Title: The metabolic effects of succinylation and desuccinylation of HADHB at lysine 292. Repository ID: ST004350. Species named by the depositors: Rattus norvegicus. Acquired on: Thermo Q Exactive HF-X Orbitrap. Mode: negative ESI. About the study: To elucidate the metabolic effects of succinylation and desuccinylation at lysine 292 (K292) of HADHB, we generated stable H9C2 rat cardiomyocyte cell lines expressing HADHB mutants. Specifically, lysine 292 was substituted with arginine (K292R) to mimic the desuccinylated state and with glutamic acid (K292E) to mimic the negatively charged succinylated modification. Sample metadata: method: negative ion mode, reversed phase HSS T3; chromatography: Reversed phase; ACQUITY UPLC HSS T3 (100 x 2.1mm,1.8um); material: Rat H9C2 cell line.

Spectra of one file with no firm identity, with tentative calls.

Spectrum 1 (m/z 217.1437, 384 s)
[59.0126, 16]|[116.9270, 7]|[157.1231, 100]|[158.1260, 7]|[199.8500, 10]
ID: Mass differences fit C2H4O2 to 157.1231. Composition C11H21O4-; not identified further. This ion alone may not settle the call.

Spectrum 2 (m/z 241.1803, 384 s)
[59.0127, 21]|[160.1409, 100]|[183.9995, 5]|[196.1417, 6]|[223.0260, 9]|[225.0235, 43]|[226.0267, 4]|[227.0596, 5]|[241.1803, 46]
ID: Ion formula probably C14H25O3-. Some main peaks are unassigned, so the spectrum may be mixed.

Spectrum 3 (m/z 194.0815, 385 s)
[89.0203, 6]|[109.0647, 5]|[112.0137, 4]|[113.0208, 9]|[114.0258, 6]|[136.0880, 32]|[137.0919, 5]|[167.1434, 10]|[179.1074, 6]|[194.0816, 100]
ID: Ion formula probably C10H12NO3-.

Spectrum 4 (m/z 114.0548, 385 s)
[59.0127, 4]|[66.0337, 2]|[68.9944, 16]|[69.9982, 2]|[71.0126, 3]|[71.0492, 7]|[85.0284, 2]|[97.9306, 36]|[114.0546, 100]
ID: Mass differences fit HNCO to 71.0492. Main product ions: 85.0284 C4H5O2-, 71.0492 C4H7O-, 71.0126 C3H3O2-, 66.0337 C4H4N-, 59.0127 C2H3O2-. Likely formula C5H9NO2 ([M-H]-, ion C5H8NO2-).

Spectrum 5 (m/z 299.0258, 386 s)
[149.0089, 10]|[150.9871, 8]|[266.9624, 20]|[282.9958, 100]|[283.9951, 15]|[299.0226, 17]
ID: Tentative formulas, best first: C7H12N2O9P- (51% of fragment height). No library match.

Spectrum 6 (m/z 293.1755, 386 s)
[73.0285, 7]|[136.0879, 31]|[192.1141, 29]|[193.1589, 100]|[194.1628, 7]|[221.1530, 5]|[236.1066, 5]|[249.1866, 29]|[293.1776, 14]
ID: Peaks explained: 221.1530 C14H21O2-, 193.1589 C13H21O-, 73.0285 C3H5O2-. Likely formula C17H26O4 ([M-H]-, ion C17H25O4-). (p = 0.81)

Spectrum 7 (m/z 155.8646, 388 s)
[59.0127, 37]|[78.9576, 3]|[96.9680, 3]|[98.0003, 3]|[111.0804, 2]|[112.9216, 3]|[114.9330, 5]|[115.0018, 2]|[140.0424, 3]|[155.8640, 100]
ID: Likely inorganic or metal-containing ion. A better scan would help confirm this. (p = 0.77)

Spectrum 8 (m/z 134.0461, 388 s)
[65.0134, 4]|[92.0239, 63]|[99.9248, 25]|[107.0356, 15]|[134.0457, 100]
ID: Mass differences fit HCN to 107.0356. Ion formula probably C4H8NO4-. This ion alone may not settle the call.

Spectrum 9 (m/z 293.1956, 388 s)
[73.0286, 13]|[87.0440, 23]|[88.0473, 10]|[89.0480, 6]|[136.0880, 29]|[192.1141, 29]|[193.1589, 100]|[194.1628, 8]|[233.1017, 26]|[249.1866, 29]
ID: Tentative formulas, best first: C14H29O6- (50% of fragment height); C15H25N4O2- (61% of fragment height). Top candidate: [M-H]- of C14H30O6. Assuming C14H29O6-: fragment formulas: 193.1589 C13H21O-, 87.0440 C4H7O2-, 73.0286 C3H5O2-. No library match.

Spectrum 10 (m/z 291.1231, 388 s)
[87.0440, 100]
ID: Likely formula C16H20O5 ([M-H]-, ion C16H19O5-). (p = 0.90).
Possible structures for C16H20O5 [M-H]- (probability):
COc1cc(C=CCOC(=O)C(C)C)ccc1OC(C)=O, p=15%
not listed, p=85%

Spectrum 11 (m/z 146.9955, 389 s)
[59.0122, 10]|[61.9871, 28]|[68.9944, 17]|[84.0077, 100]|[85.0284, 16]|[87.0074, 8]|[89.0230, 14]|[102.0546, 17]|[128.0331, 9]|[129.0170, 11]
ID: Fragments with one fitting formula: 84.0077 C3H2NO2-, 59.0122 C2H3O2-. Tentative formulas, best first: C3H4N2O3P- (45% of fragment height). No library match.

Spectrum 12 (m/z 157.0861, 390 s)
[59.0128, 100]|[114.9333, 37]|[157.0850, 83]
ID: Composition C8H13O3-; not identified further. A better scan would help confirm this. (p = 0.91)

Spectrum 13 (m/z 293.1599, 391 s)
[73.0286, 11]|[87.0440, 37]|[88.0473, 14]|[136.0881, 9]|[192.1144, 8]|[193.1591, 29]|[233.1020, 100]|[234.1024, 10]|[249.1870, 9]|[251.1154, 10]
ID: Fragments with one fitting formula: 87.0440 C4H7O2-, 73.0286 C3H5O2-. Tentative formulas, best first: C13H25O7- (49% of fragment height); C14H29O2S2- (60% of fragment height); C14H21N4O3- (70% of fragment height). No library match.

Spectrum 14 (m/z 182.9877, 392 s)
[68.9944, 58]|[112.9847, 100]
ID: Composition C3HF6O2-; not identified further. A better scan would help confirm this. (p = 0.95)

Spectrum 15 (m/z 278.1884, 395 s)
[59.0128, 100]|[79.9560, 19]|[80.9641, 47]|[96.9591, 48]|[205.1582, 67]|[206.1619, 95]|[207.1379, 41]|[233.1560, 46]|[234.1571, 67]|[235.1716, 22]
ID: Fragments with one fitting formula: 59.0128 C2H3O2-. No formula scored well. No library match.
